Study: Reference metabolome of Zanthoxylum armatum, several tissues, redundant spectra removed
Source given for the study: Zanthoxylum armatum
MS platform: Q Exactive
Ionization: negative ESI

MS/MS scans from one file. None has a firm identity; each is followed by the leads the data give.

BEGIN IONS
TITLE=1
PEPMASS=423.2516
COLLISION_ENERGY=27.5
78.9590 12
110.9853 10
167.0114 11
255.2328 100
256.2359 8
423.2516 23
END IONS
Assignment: Tentatively CCCCCCCCCCCCCCCC(=O)OCC(O)COP(=O)(O)OC or a related isomer (C20H41O7P, [M-H]-). Class: Glycerophospholipids.
Fragment ions: 423.2516 = C20H40O7P- (precursor); 255.2328 = C16H31O2-; 167.0114 = C4H8O5P-; 110.9853 = CH4O4P-; 78.9590 = O3P-
Chance of each structure for C20H41O7P [M-H]-: 56% CCCCCCCCCCCCCCCC(=O)OCC(O)COP(=O)(O)OC; 4% CCCCCCCCCCCCCCCC(=O)OC(CO)COP(=O)(O)OC (in silico); 4% (2-methoxy-3-phosphonooxypropyl) hexadecanoate, CCCCCCCCCCCCCCCC(=O)OCC(COP(=O)(O)O)OC; 36% other

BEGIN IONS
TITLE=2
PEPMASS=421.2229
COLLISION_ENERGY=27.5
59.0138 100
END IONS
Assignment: Tentative composition C23H33O7-.
Fragment ions: 59.0138 = C2H3O2-

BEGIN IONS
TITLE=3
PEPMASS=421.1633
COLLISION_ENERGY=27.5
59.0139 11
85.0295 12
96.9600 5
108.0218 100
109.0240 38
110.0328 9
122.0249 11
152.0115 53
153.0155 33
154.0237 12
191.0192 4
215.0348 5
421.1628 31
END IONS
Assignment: Fragments with one fitting formula: 85.0295 C4H5O2-, 59.0139 C2H3O2-. Formula: undetermined. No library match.

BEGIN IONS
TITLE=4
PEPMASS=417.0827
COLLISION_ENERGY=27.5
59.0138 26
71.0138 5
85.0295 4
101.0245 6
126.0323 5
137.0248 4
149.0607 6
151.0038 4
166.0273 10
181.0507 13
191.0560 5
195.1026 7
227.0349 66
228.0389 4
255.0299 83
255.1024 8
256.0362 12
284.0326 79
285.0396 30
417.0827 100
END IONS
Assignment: Likely Juglanin, O=c1c(OC2OC(CO)C(O)C2O)c(-c2ccc(O)cc2)oc2cc(O)cc(O)c12 or a close isomer (C20H18O10, [M-H]-). Class: Flavonoids.
Fragment ions: 417.0827 = C20H17O10- (precursor); 284.0326 = C15H8O6-•; 255.1024 = C16H15O3-; 227.0349 = C13H7O4-; 181.0507 = C9H9O4-; 166.0273 = C8H6O4-•; 149.0607 = C9H9O2-; 137.0248 = C7H5O3-; 101.0245 = C4H5O3-; 85.0295 = C4H5O2-; 71.0138 = C3H3O2-; 59.0138 = C2H3O2-
Chance of each structure for C20H18O10 [M-H]-: 20% Juglanin, O=c1c(OC2OC(CO)C(O)C2O)c(-c2ccc(O)cc2)oc2cc(O)cc(O)c12; 14% Kaempferol-3-O-arabinoside, O=c1c(OC2OCC(O)C(O)C2O)c(-c2ccc(O)cc2)oc2cc(O)cc(O)c12; 66% other

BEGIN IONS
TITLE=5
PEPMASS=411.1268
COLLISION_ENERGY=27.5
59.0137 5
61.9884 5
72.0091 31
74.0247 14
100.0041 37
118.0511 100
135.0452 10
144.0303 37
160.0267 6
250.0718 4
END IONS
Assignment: Likely N6-Threonylcarbamoyladenosine, CC(O)C(NC(=O)Nc1ncnc2c1ncn2C1OC(CO)C(O)C1O)C(=O)O (C15H20N6O8, [M-H]-). Class: Purine nucleosides.
Fragment ions: 144.0303 = C5H6NO4-; 135.0452 = C8H7O2-; 118.0511 = C4H8NO3-; 100.0041 = C3H2NO3-; 74.0247 = C2H4NO2- glycinate; 72.0091 = C2H2NO2-; 59.0137 = C2H3O2- acetate or sugar cross-ring ion
Chance of each structure for C15H20N6O8 [M-H]-: 85% N6-Threonylcarbamoyladenosine, CC(O)C(NC(=O)Nc1ncnc2c1ncn2C1OC(CO)C(O)C1O)C(=O)O; 15% other

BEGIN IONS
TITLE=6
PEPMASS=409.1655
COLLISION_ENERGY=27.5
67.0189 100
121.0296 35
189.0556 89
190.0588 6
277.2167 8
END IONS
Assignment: C24H25O6-; most likely C24H26O6 as [M-H]-. No structure assigned.
Fragment ions: 189.0556 = C11H9O3-; 121.0296 = C7H5O2-; 67.0189 = C4H3O-

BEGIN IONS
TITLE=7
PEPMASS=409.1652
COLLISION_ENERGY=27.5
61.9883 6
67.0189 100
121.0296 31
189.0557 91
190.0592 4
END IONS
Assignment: C24H25O6-; most likely C24H26O6 as [M-H]-. No structure assigned.
Fragment ions: 189.0557 = C11H9O3-; 121.0296 = C7H5O2-; 67.0189 = C4H3O-

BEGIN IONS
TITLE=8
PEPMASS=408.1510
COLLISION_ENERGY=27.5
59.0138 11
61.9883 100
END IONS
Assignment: Fragments with one fitting formula: 59.0138 C2H3O2-. Tentative formulas, best first: C16H26NO11-, score 0.89. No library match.

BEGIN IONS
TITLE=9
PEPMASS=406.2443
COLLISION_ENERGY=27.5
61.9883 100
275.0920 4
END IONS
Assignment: Tentative formulas, best first: C19H36NO8-, score 0.41. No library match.

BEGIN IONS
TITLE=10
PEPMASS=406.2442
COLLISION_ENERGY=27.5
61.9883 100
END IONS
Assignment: Tentative formulas, best first: C19H36NO8-, score 0.57. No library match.

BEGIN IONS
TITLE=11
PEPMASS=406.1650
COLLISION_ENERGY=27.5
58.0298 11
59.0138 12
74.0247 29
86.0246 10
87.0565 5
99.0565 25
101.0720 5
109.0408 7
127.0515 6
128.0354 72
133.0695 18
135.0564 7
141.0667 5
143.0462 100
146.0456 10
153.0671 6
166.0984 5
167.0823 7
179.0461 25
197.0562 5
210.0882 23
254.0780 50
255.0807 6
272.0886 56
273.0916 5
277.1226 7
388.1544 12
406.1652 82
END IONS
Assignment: Tentatively CCCCCC(O)SCC(NC(=O)CCC(N)C(=O)O)C(=O)NCC(=O)O or a related isomer (C16H29N3O7S, [M-H]-). Class: Carboxylic acids and derivatives.
Fragment ions: 406.1652 = C16H28N3O7S- (precursor); 388.1544 = C16H26N3O6S- (H2O lost); 277.1226 = C11H21N2O4S-; 272.0886 = C10H14N3O6-; 254.0780 = C10H12N3O5-; 210.0882 = C9H12N3O3-; 179.0461 = C8H7N2O3-; 167.0823 = C8H11N2O2-; 166.0984 = C8H12N3O-; 153.0671 = C7H9N2O2-; 146.0456 = C5H8NO4-; 143.0462 = C5H7N2O3-; 141.0667 = C6H9N2O2-; 135.0564 = C7H7N2O-; 133.0695 = C6H13OS-; 128.0354 = C5H6NO3-; 127.0515 = C5H7N2O2-; 109.0408 = C5H5N2O-; 101.0720 = C4H9N2O-; 99.0565 = C4H7N2O-; 87.0565 = C3H7N2O-; 86.0246 = C3H4NO2-; 74.0247 = C2H4NO2-; 59.0138 = C2H3O2-; 58.0298 = C2H4NO-

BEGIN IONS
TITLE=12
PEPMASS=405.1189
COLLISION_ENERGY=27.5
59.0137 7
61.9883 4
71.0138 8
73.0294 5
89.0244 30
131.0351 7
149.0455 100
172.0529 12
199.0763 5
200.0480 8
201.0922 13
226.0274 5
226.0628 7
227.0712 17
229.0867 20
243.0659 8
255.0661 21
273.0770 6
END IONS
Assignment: Tentative composition C20H21O9-.
Fragment ions: 273.0770 = C15H13O5-; 255.0661 = C15H11O4-; 229.0867 = C14H13O3-; 227.0712 = C14H11O3-; 201.0922 = C13H13O2-; 199.0763 = C13H11O2-; 172.0529 = C11H8O2-•; 149.0455 = C5H9O5-; 131.0351 = C5H7O4-; 89.0244 = C3H5O3-; 73.0294 = C3H5O2-; 71.0138 = C3H3O2-; 59.0137 = C2H3O2-

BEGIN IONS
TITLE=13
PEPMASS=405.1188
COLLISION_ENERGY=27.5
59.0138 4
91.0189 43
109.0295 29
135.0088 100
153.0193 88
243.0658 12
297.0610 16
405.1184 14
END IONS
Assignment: Tentatively O=C(OCc1ccccc1)c1ccc(OC2OC(CO)C(O)C(O)C2O)cc1O or a related isomer (C20H22O9, [M-H]-).
Fragment ions: 405.1184 = C20H21O9- (precursor); 153.0193 = C7H5O4-; 109.0295 = C6H5O2-; 59.0138 = C2H3O2-
Chance of each structure for C20H22O9 [M-H]-: 30% O=C(OCc1ccccc1)c1c(O)cccc1OC1OC(CO)C(O)C(O)C1O; 3% O=C(OCc1ccccc1)c1ccc(OC2OC(CO)C(O)C(O)C2O)cc1O; 3% trichocarpin, O=C(OCc1ccccc1)c1cc(O)ccc1OC1OC(CO)C(O)C(O)C1O; 64% other

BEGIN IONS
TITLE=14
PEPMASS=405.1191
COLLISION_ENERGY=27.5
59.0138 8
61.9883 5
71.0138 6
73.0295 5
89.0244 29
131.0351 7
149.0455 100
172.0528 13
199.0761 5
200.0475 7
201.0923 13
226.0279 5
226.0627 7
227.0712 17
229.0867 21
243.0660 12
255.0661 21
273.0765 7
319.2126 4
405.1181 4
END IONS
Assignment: Tentative composition C20H21O9-.
Fragment ions: 405.1181 = C20H21O9- (precursor); 255.0661 = C15H11O4-; 243.0660 = C14H11O4-; 229.0867 = C14H13O3-; 227.0712 = C14H11O3-; 201.0923 = C13H13O2-; 199.0761 = C13H11O2-; 172.0528 = C11H8O2-•; 149.0455 = C5H9O5-; 131.0351 = C5H7O4-; 89.0244 = C3H5O3-; 73.0295 = C3H5O2-; 71.0138 = C3H3O2-; 59.0138 = C2H3O2-

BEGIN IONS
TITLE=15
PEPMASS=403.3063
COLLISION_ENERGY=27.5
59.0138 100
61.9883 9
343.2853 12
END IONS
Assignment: Tentative composition C22H43O6-.
Fragment ions: 343.2853 = C20H39O4- (C2H4O2 lost); 59.0138 = C2H3O2-

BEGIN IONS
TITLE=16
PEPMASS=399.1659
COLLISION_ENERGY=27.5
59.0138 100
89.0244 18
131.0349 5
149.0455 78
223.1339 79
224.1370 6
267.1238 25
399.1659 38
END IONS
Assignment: C19H27O9-; most likely C19H28O9 as [M-H]-. No structure assigned.
Fragment ions: 399.1659 = C19H27O9- (precursor); 267.1238 = C14H19O5-; 223.1339 = C13H19O3-; 149.0455 = C5H9O5-; 131.0349 = C5H7O4-; 89.0244 = C3H5O3-; 59.0138 = C2H3O2-

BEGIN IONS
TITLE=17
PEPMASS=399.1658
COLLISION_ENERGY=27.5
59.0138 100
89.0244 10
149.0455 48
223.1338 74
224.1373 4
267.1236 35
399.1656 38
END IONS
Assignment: C19H27O9-; most likely C19H28O9 as [M-H]-. No structure assigned.
Fragment ions: 399.1656 = C19H27O9- (precursor); 267.1236 = C14H19O5-; 223.1338 = C13H19O3-; 149.0455 = C5H9O5-; 89.0244 = C3H5O3-; 59.0138 = C2H3O2-

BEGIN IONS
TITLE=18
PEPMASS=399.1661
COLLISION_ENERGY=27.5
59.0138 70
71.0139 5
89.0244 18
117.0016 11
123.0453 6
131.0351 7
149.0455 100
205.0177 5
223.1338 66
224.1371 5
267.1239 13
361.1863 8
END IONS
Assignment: C19H27O9-; most likely C19H28O9 as [M-H]-. No structure assigned.
Fragment ions: 267.1239 = C14H19O5-; 223.1338 = C13H19O3-; 149.0455 = C5H9O5-; 131.0351 = C5H7O4-; 123.0453 = C7H7O2-; 89.0244 = C3H5O3-; 71.0139 = C3H3O2-; 59.0138 = C2H3O2-

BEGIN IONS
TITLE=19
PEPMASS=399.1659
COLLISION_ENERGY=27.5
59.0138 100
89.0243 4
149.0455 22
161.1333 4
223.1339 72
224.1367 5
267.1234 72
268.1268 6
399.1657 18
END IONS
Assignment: C19H27O9-; most likely C19H28O9 as [M-H]-. No structure assigned.
Fragment ions: 399.1657 = C19H27O9- (precursor); 223.1339 = C13H19O3-; 161.1333 = C12H17-; 149.0455 = C5H9O5-; 89.0243 = C3H5O3-; 59.0138 = C2H3O2-
